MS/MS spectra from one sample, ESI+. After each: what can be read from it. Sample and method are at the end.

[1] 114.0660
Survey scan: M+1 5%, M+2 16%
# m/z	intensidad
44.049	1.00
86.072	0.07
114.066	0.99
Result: [M+H]+ of C4H7N3O, probably Creatinine, CN1CC(=O)NC1=N. RT 203 s. Energy setting: 50.
Peaks:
  114.066 C4H8N3O+ precursor
  86.072 C3H8N3+ (CO lost)
  44.049 C2H6N+ (C2H2N2O lost)
Structure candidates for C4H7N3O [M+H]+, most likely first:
  Creatinine, CN1CC(=O)NC1=N (85%)
  none of these (15%)

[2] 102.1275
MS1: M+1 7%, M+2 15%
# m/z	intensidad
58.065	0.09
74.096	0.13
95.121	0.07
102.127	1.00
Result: Likely formula C6H15N ([M+H]+, ion C6H16N+). Class: Organonitrogen compounds. RT 207 s. Energy setting: 50.
Peaks:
  102.127 C6H16N+ precursor
  74.096 C4H12N+ (C2H4 lost)
  58.065 C3H8N+ (C3H8 lost)
Structure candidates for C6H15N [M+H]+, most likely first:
  Triethylamine, CCN(CC)CC (41%)
  hexylamine, CCCCCCN (16%)
  1,3-Dimethylbutylamine, CC(C)CC(C)N (3%)
  none of these (40%)

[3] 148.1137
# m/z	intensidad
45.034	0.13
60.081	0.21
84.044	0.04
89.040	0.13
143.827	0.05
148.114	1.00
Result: Mass differences fit C3H9N to 89.040. Low-mass fragments fit 60.081 C3H10N+. No confident formula. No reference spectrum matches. RT 208 s. Energy setting: 50.

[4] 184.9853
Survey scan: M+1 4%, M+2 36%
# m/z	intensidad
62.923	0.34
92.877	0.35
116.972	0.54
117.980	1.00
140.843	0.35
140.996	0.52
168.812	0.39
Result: Likely inorganic or metal-containing ion. RT 207 s. Energy setting: 50.

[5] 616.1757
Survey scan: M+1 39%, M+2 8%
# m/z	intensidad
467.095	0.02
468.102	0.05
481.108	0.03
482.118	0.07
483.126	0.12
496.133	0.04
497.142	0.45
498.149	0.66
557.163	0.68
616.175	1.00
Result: Formula candidates: C28H30N3O13+ (100% of fragment height). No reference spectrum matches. RT 206 s. Energy setting: 50.

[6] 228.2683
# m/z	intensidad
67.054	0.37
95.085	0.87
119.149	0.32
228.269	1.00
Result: Best ion formula, uncertain: C15H34N+. The spectrum may be mixed. RT 207 s. Energy setting: 50.

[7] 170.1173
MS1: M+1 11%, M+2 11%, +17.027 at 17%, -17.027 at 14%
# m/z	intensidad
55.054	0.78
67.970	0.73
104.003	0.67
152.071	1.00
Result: The ion is C9H16NO2+. Much of the strong signal is not assigned to this ion. RT 207 s. Energy setting: 50.

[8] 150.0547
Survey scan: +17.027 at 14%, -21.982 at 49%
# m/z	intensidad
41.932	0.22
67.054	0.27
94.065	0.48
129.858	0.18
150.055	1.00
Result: The ion is C8H8NO2+. RT 206 s. Energy setting: 50.
Peaks:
  150.055 C8H8NO2+ precursor
  94.065 C6H8N+ (C2O2 lost)
  67.054 C5H7+ (C3HNO2 lost)
Structure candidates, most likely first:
  Pyridoxal, Cc1ncc(CO)c(C=O)c1O as [M+H-H2O]+ (30%)
  3-methyl-7H-furo[3,4-b]pyridin-5-one, Cc1cnc2c(c1)C(=O)OC2 as [M+H]+ (12%)
  7-methyl-3H-furo[2,3-c]pyridin-2-one, Cc1nccc2c1OC(=O)C2 as [M+H]+ (9%)
  none of these (49%)

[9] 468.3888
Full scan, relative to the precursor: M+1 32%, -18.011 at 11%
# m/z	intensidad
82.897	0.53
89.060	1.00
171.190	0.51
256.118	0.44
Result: Best ion formula, uncertain: C24H54NO7+. A better scan would help confirm this. RT 203 s. Energy setting: 50.

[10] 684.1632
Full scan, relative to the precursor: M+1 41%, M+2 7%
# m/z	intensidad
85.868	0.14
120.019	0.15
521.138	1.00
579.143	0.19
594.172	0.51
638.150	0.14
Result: Likely siloxane background ion. A better scan would help confirm this. RT 206 s. Energy setting: 50.

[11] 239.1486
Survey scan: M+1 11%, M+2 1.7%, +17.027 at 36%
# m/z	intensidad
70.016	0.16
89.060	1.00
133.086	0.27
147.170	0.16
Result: [M+H]+ of C10H22O6; best candidate, uncertain: pentaethylene glycol, OCCOCCOCCOCCOCCO. Class: Organooxygen compounds. RT 208 s. Energy setting: 50.
Peaks:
  133.086 C6H13O3+
  89.060 C4H9O2+
Structure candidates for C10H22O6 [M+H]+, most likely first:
  pentaethylene glycol, OCCOCCOCCOCCOCCO (65%)
  none of these (35%)

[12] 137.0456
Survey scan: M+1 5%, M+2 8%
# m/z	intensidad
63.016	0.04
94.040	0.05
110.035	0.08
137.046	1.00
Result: Likely formula C5H4N4O ([M+H]+, ion C5H5N4O+). RT 203 s. Energy setting: 50.
Peaks:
  137.046 C5H5N4O+ precursor
  110.035 C4H4N3O+ (HCN lost)
  94.040 C4H4N3+ (HNCO lost)
Structure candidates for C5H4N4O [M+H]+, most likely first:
  Allopurinol, Oc1ncnc2n[nH]cc12 (37%)
  1,8-dihydropurin-6-one, O=c1[nH]cnc2c1=NCN=2 (9%)
  3a,6-dihydropyrazolo[4,3-d]pyrimidin-7-one, O=C1NC=NC2C=NN=C12 (7%)
  none of these (47%)

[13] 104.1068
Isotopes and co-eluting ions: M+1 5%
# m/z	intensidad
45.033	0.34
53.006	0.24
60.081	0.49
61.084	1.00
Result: [M]+ of C5H14NO, probably Choline, C[N+](C)(C)CCO. Much of the strong signal is not assigned to this ion. RT 205 s. Energy setting: 50.

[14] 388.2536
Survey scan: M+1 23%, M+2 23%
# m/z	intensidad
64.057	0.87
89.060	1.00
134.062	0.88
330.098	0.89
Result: [M+NH4]+ of C16H34O9, probably Octaethylene glycol, OCCOCCOCCOCCOCCOCCOCCOCCO. Much of the strong signal is not assigned to this ion. RT 208 s. Energy setting: 50.

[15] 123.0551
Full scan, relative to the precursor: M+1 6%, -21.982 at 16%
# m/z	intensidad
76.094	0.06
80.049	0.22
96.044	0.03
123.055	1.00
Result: [M+H]+ of C6H6N2O; best candidate, uncertain: Nicotinamide, NC(=O)c1cccnc1. RT 204 s. Energy setting: 50.
Peaks:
  123.055 C6H7N2O+ precursor
  96.044 C5H6NO+ (HCN lost)
  80.049 C5H6N+ (HNCO lost)
Structure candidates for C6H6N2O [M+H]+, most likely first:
  Nicotinamide, NC(=O)c1cccnc1 (51%)
  Isonicotinamide, NC(=O)c1ccncc1 (11%)
  none of these (38%)

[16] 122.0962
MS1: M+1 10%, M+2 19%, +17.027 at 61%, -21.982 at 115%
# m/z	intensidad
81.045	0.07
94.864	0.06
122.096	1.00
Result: Best ion formula, uncertain: C8H12N+. A better scan would help confirm this. RT 203 s. Energy setting: 50.

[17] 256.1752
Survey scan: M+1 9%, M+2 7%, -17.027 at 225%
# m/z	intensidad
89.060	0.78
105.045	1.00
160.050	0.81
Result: The ion is C10H26NO6+. This ion alone may not settle the call. RT 205 s. Energy setting: 50.

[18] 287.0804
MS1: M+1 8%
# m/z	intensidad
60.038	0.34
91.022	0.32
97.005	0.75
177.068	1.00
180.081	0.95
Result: [M+H]+ of C9H20O6P2; best candidate, uncertain: CCC1(COP(C)(=O)OC)COP(C)(=O)OC1. A better scan would help confirm this. RT 207 s. Energy setting: 50.
Peaks:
  177.068 C7H14O3P+
  97.005 CH6O3P+
Structure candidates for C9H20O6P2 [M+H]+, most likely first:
  CCC1(COP(C)(=O)OC)COP(C)(=O)OC1 (51%)
  none of these (49%)

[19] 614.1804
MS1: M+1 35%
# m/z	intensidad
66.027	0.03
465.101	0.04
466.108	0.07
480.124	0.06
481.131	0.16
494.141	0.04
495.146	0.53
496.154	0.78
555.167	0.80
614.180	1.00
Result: No confident formula. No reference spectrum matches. RT 207 s. Energy setting: 50.

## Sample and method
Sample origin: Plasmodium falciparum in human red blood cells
Acquired on: Thermo Orbitrap Exploris 240
Sample metadata: health: infected; treatment: vehicle (DMSO); strain: PfD7-GFP; material: red blood cells; time: 12 h; chromatography: HILIC; Atlantis Premier BEH Z-HILIC (100 x 2.1mm, 1.7um)
Study: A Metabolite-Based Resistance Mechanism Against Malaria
